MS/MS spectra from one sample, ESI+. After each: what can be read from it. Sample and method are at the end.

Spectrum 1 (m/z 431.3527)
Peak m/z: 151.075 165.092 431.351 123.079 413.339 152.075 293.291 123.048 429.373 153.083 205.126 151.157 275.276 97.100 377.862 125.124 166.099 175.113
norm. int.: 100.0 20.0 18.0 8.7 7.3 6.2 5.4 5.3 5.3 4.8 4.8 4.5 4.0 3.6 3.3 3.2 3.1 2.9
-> Tentative composition C28H47O3+. A better scan would help confirm this. (p = 0.75). Retention time: 9.4 min.
Peak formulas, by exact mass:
431.351: precursor
413.339: C28H45O2+ loss of H2O
151.075: C9H11O2+

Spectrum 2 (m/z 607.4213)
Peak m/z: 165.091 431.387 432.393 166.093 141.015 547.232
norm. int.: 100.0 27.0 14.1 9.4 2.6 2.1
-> Tentative composition C35H59O8+. A better scan would help confirm this. (p = 0.82). Retention time: 9.4 min.
Peak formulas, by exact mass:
431.387: C29H51O2+
165.091: C10H13O2+

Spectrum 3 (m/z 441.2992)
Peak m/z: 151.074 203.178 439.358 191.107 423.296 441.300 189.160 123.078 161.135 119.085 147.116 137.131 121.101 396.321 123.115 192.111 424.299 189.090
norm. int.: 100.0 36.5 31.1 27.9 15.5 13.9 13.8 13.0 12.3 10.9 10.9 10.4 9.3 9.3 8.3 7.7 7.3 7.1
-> Tentative composition C28H41O4+. Much of the strong signal is not assigned to this ion. Retention time: 9.4 min.

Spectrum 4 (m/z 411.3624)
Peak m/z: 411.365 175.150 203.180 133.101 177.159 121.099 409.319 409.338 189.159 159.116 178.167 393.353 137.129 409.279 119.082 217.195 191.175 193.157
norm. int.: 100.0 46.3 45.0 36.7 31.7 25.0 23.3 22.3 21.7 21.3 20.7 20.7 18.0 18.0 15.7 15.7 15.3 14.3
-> Fragments with one fitting formula: 159.116 C12H15+, 133.101 C10H13+. No confident formula. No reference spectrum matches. Retention time: 9.4 min.

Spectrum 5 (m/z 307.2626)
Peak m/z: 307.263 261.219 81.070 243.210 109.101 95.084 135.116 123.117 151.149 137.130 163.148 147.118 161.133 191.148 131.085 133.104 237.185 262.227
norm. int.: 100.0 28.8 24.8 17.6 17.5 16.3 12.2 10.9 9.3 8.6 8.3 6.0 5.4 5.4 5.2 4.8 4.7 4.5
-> Likely the lipid FA 18:3 ethyl ester (C20H34O2, [M+H]+). (p = 0.79). Retention time: 9.4 min.
Peak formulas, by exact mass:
307.263: precursor
262.227: C18H30O+•
261.219: C18H29O+ loss of C2H6O
243.210: C18H27+ loss of C2H8O2
237.185: C15H25O2+ loss of C5H10
163.148: C12H19+
135.116: C10H15+
131.085: C10H11+
123.117: C9H15+
109.101: C8H13+
81.070: C6H9+

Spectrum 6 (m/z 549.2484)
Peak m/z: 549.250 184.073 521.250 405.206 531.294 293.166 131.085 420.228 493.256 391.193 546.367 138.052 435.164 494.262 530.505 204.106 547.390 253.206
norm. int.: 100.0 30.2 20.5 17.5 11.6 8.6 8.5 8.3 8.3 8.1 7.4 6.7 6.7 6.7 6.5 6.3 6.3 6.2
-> Fragments with one fitting formula: 131.085 C10H11+. No confident formula. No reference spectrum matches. Retention time: 9.4 min.

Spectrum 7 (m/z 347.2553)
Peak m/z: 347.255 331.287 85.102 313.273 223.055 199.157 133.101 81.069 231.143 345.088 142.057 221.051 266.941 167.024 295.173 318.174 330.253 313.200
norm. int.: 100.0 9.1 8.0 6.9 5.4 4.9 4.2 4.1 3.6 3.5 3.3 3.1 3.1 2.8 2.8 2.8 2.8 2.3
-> Fragments with one fitting formula: 133.101 C10H13+, 85.102 C6H13+. No confident formula. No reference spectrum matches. Retention time: 9.4 min.

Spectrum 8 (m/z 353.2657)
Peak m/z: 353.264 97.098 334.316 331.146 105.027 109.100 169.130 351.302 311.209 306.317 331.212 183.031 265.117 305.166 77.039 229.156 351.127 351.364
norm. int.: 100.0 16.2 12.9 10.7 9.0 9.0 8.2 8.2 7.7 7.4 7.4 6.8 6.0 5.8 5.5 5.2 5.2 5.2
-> Composition C19H38NaO4+; not identified further. This ion alone may not settle the call. Retention time: 9.5 min.

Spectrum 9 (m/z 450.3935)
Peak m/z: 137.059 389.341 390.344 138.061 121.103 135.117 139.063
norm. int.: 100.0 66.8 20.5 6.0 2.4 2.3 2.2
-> Tentative formulas, best first: C28H52NO3+ (score 0.79, explains 43%). Top candidate: [M+H]+ of C28H51NO3. Assuming C28H52NO3+: main product ions: 389.341 C26H45O2+, 137.059 C8H9O2+. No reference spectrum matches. Retention time: 9.5 min.

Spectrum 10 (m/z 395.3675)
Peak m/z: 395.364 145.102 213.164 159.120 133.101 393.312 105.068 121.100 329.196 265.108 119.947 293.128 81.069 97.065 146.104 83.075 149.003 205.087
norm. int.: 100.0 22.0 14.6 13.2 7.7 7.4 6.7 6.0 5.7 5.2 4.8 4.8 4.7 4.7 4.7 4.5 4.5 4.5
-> Tentative composition C29H47+. A better scan would help confirm this. Retention time: 9.5 min.

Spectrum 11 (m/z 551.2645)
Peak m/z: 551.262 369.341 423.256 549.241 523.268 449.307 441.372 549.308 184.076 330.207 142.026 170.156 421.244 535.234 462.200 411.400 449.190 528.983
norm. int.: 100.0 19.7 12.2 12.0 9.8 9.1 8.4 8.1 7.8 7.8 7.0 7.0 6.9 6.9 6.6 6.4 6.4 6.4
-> Precursor loses CO to 523.268. No confident formula. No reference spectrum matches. Retention time: 9.5 min.

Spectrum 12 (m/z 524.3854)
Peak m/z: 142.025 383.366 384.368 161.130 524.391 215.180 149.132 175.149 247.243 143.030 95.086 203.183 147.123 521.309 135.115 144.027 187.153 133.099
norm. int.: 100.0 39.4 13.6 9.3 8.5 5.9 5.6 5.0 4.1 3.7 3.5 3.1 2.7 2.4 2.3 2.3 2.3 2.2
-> C30H55NO4P+; most likely C30H54NO4P as [M+H]+. No structure assigned. A better scan would help confirm this. (p = 0.77). Retention time: 9.5 min.
Peak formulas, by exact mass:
383.366: C28H47+
149.132: C11H17+
142.025: C2H9NO4P+
Candidates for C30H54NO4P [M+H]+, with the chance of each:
CC(C)C(C)CCC(C)C1CCC2C3CC=C4CC(OP(=O)(O)OCCN)CCC4(C)C3CCC12C (in silico): 0.11
something else: 0.89

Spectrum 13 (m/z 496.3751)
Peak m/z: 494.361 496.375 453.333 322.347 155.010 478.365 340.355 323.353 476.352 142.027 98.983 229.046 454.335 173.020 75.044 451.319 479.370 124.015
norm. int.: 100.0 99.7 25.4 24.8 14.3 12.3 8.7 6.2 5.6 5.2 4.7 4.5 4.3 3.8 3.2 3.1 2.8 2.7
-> Composition C25H55NO6P+; not identified further. Retention time: 9.5 min.

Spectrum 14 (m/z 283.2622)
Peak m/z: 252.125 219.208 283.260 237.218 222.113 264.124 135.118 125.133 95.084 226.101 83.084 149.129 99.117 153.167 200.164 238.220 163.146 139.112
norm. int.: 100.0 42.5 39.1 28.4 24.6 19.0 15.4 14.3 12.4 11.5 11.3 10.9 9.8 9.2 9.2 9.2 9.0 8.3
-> Tentative composition C18H35O2+. Much of the strong signal is not assigned to this ion. Retention time: 9.5 min.

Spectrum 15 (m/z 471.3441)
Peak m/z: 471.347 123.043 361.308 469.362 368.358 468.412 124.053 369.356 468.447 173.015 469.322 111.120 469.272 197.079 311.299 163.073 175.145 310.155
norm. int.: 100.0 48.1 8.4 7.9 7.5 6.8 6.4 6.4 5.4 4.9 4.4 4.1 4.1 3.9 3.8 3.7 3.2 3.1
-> Composition C30H47O4+; not identified further. A better scan would help confirm this. (p = 0.91). Retention time: 9.6 min.
Peak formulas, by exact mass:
471.347: precursor
361.308: C24H41O2+
123.043: C7H7O2+

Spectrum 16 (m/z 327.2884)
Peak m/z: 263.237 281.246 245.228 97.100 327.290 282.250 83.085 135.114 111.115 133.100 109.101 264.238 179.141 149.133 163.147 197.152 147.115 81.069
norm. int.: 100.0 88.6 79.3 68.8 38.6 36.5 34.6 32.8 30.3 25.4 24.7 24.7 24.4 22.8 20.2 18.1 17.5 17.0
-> Composition C20H39O3+; not identified further. A better scan would help confirm this. Retention time: 9.6 min.

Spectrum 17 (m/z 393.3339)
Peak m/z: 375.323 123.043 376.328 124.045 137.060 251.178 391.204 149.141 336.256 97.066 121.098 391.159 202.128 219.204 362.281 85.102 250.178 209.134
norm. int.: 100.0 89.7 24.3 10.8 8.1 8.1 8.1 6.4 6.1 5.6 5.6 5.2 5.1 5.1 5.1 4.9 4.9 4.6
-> Tentative composition C25H45O3+. A better scan would help confirm this. Retention time: 9.6 min.

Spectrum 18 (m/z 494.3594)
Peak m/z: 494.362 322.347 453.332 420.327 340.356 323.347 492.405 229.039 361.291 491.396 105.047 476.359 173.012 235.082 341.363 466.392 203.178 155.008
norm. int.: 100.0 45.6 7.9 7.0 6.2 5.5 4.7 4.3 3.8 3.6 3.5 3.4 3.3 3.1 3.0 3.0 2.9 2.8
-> No confident formula. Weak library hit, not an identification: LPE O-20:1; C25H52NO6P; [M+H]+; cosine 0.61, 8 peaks. Retention time: 9.6 min.

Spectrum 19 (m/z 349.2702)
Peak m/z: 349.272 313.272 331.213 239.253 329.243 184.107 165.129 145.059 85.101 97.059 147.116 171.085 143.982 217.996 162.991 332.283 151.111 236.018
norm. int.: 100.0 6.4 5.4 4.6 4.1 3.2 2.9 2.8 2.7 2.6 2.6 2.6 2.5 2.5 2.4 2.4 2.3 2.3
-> Composition C20H38NaO3+; not identified further. This ion alone may not settle the call. Retention time: 9.6 min.

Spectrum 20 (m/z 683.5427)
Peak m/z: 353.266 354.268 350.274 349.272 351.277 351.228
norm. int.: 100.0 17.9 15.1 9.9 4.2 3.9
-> Tentative composition C38H76NaO8+. (p = 0.65). Retention time: 9.6 min.

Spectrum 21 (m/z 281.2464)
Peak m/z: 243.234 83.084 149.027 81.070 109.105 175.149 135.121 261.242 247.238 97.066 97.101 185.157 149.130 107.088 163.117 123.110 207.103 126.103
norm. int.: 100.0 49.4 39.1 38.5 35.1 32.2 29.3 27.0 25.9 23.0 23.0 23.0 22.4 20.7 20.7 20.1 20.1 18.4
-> Tentative composition C18H33O2+. Much of the strong signal is not assigned to this ion. Retention time: 9.6 min.

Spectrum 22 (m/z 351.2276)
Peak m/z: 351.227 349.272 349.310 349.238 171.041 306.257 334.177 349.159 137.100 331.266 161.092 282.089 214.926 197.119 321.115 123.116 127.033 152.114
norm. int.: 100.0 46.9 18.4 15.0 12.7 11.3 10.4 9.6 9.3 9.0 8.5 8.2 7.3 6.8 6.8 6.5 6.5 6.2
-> Composition C22H32NaO2+; not identified further. This ion alone may not settle the call. Retention time: 9.7 min.

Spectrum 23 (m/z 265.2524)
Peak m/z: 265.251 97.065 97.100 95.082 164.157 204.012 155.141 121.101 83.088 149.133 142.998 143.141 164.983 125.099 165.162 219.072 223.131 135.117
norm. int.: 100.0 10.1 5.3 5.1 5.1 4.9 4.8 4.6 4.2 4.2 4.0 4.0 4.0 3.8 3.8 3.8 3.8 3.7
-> Composition C18H33O+; not identified further. Possibly formed in the source. Retention time: 9.7 min.

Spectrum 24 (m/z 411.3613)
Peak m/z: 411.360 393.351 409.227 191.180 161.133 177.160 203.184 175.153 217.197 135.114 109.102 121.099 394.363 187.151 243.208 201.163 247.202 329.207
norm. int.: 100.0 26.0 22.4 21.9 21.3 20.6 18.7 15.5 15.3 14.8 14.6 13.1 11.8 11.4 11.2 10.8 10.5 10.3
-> Composition C29H47O+; not identified further. Retention time: 9.8 min.

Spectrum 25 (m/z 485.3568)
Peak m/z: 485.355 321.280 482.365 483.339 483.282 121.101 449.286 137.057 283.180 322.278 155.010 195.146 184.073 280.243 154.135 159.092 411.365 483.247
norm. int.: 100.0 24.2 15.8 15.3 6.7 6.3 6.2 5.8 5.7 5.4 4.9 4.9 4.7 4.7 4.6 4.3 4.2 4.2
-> Fragments with one fitting formula: 121.101 C9H13+. No confident formula. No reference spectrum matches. Retention time: 9.8 min.

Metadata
Species: Mus musculus
Instrument: maXis
Health: autism spectrum disorder model
Study: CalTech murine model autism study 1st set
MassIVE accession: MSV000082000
